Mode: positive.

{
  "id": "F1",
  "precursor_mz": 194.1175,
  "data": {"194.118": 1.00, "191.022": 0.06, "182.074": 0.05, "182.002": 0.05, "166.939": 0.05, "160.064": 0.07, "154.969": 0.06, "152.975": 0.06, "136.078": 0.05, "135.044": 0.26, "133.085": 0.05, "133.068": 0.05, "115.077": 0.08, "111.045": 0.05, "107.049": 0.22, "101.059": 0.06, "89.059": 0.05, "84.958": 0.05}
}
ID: Ion formula C11H16NO2+; adduct and structure open. tR 2.5 min.

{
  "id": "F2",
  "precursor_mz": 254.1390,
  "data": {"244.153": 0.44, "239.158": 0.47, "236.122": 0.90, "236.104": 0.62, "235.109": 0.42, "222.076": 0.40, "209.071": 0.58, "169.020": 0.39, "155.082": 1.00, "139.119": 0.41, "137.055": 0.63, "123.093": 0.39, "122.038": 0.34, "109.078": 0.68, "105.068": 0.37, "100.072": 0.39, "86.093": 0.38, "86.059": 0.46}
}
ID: Ion formula C13H20NO4+; adduct and structure open. A better scan would help confirm this. Some main peaks are unassigned, so the spectrum may be mixed. tR 2.5 min.

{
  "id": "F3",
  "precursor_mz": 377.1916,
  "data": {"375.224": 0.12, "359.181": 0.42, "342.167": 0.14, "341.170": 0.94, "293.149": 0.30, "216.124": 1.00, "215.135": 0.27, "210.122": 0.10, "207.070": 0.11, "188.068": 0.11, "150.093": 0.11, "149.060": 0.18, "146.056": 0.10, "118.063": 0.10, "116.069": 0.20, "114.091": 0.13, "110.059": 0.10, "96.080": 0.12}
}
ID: Likely formula C16H28N2O8 ([M+H]+, ion C16H29N2O8+). Confidence 0.73. tR 2.5 min.
Assigned peaks: 114.091: C6H12NO+; 149.060: C9H9O2+; 293.149: C15H21N2O4+ (loss of CH8O4); 341.170: C16H25N2O6+ (loss of 2 H2O); 359.181: C16H27N2O7+ (loss of H2O)
Chance of each structure for C16H28N2O8 [M+H]+: O=C(O)CCN(CCCCN(CCC(=O)O)CCC(=O)O)CCC(=O)O, p=43%; not listed, p=57%

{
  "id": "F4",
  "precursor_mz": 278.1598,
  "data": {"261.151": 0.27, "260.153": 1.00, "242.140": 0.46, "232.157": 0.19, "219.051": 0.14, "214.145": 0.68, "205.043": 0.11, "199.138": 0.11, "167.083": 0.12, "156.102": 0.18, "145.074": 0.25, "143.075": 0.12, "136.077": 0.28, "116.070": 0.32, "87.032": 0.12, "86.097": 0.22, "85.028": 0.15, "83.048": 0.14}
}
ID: Tentative composition C12H24NO6+. tR 2.5 min.

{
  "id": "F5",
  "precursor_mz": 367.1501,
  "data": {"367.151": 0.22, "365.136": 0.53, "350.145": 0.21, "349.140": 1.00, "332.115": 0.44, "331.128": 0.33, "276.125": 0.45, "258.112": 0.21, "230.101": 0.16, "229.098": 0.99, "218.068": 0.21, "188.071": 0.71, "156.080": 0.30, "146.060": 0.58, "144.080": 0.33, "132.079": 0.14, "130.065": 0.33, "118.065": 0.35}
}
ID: [M+H]+ of C17H22N2O7; probably 1-beta-D-Glucopyranosyl-L-tryptophan, NC(Cc1cn(C2OC(CO)C(O)C(O)C2O)c2ccccc12)C(=O)O or a near isomer. Confidence 0.83. tR 2.6 min.
Assigned peaks: 118.065: C8H8N+; 130.065: C9H8N+; 144.080: C10H10N+; 146.060: C9H8NO+; 156.080: C11H10N+; 188.071: C11H10NO2+; 218.068: C11H10N2O3+•; 229.098: C13H13N2O2+; 258.112: C15H16NO3+; 349.140: C17H21N2O6+ (loss of H2O); 367.151: precursor
Chance of each structure for C17H22N2O7 [M+H]+: Tryptophan 2-C-mannoside, NC(Cc1c(C2OC(CO)C(O)C(O)C2O)[nH]c2ccccc12)C(=O)O, p=30%; 1-beta-D-Glucopyranosyl-L-tryptophan, NC(Cc1cn(C2OC(CO)C(O)C(O)C2O)c2ccccc12)C(=O)O, p=22%; O=C(O)C1Cc2c([nH]c3ccccc23)C(C(O)C(O)C(O)C(O)CO)N1, p=3%; not listed, p=45%

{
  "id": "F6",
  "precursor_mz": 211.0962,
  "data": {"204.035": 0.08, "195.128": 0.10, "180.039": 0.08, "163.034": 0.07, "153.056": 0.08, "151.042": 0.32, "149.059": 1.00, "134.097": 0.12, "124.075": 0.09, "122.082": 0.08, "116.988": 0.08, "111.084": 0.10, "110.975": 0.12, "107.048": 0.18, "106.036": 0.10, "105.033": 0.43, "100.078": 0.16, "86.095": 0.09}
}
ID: Tentative composition C11H15O4+. Confidence 0.78. tR 2.6 min.
Assigned peaks: 105.033: C7H5O+; 107.048: C7H7O+; 149.059: C9H9O2+ (loss of C2H6O2)
Chance of each structure for C11H14O4 [M+H]+: 2-(2-Hydroxyethoxy)ethyl benzoate, O=C(OCCOCCO)c1ccccc1, p=35%; not listed, p=65%

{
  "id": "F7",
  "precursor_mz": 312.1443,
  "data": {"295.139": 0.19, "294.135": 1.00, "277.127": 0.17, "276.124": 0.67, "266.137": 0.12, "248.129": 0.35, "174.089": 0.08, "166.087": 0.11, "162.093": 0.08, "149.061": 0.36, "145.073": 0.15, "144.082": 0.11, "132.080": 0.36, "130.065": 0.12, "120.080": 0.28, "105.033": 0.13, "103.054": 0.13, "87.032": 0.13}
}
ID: Likely formula C15H21NO6 ([M+H]+, ion C15H22NO6+). tR 2.6 min.

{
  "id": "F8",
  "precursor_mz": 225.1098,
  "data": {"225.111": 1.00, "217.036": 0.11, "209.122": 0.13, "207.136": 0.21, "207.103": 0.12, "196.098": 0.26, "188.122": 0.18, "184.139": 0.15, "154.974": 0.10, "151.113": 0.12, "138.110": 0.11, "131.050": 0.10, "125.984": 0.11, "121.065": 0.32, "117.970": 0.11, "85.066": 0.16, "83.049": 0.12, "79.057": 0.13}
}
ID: No formula scored well. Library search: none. tR 2.6 min.

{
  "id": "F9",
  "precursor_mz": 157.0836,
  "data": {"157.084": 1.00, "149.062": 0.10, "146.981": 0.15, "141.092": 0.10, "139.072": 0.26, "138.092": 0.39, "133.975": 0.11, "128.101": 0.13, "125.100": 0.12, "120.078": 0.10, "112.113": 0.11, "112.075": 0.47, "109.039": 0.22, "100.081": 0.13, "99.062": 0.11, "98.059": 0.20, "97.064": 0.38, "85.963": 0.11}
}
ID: Tentative composition C6H14NaO3+. A better scan would help confirm this. tR 2.6 min.

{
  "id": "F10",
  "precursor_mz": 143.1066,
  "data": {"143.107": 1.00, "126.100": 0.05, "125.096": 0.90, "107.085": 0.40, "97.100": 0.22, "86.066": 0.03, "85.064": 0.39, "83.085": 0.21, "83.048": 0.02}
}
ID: Likely formula C8H14O2 ([M+H]+, ion C8H15O2+). Confidence 0.78. tR 2.6 min.
Assigned peaks: 83.085: C6H11+ (loss of C2H4O2); 85.064: C5H9O+ (loss of C3H6O); 97.100: C7H13+ (loss of CH2O2); 107.085: C8H11+ (loss of 2 H2O); 125.096: C8H13O+ (loss of H2O); 143.107: precursor

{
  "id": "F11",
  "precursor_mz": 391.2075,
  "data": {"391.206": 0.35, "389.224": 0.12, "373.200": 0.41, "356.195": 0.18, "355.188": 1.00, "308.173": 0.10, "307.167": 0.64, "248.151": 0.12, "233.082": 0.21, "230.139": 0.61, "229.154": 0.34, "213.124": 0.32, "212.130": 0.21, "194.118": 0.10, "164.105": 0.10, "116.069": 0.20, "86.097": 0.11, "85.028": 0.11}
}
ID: Likely formula C17H30N2O8 ([M+H]+, ion C17H31N2O8+). Likely class: Carboxylic acids and derivatives. Confidence 0.86. tR 2.7 min.
Assigned peaks: 85.028: C4H5O2+; 86.097: C5H12N+; 194.118: C11H16NO2+; 212.130: C14H16N2+•; 213.124: C10H17N2O3+; 229.154: C11H21N2O3+; 230.139: C11H20NO4+; 248.151: C14H20N2O2+•; 308.173: C16H24N2O4+•; 355.188: C17H27N2O6+ (loss of 2 H2O); 356.195: C17H28N2O6+•; 391.206: precursor
Chance of each structure for C17H30N2O8 [M+H]+: CC(C)CC(NCC(=O)C(O)C(O)C(O)CO)C(=O)N1CCCC1C(=O)O (in silico), p=17%; CCC(C)C(NCC(=O)C(O)C(O)C(O)CO)C(=O)N1CCCC1C(=O)O (in silico), p=3%; not listed, p=80%

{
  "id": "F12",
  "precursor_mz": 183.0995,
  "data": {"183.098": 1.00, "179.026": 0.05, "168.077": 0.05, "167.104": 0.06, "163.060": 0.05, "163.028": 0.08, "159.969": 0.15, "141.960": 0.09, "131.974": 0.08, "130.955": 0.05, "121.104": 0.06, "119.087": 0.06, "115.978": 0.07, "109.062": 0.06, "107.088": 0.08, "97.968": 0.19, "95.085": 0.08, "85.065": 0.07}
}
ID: Low-mass fragments fit 168.077 C7H10N3O2+. No formula scored well. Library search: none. tR 2.7 min.

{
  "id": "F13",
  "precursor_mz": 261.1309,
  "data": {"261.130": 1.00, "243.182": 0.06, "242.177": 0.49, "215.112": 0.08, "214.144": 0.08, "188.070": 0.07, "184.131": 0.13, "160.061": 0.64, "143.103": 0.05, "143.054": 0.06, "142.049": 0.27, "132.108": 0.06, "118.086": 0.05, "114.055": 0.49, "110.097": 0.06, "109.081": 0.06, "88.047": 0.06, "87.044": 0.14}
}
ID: Tentative composition C10H22NaO6+. This ion alone may not settle the call. Some main peaks are unassigned, so the spectrum may be mixed. tR 2.7 min.

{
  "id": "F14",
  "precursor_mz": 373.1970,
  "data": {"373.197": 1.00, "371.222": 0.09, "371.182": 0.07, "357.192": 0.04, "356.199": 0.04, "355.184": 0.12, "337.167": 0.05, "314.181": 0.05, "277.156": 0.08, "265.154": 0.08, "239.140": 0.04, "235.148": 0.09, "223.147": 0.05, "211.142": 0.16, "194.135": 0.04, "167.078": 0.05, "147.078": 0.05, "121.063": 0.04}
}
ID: Ion formula C17H29N2O7+; adduct and structure open. This ion alone may not settle the call. tR 2.7 min.

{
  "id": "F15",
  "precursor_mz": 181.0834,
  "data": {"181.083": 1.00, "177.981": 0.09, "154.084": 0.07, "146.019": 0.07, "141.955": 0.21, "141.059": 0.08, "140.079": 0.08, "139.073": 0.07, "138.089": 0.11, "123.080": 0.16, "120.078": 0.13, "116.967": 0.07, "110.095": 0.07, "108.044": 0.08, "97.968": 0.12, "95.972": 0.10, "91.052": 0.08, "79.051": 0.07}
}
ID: Ion formula C8H14NaO3+; adduct and structure open. This ion alone may not settle the call. tR 2.7 min.

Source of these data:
Source: Homo sapiens
Mass spectrometer: maXis
Preparation in this study: Stool extracted with ethanol/methanol, diluted 2x, injected in 50% MeOH. Bruker maXis Impact, C18 reversed-phase UHPLC, positive-mode LC-MS/MS.
Treatment: antibiotic use within <1 week
Clinical group: vaginal birth
Material: stool
Extract: 90% EtOH
Dataset: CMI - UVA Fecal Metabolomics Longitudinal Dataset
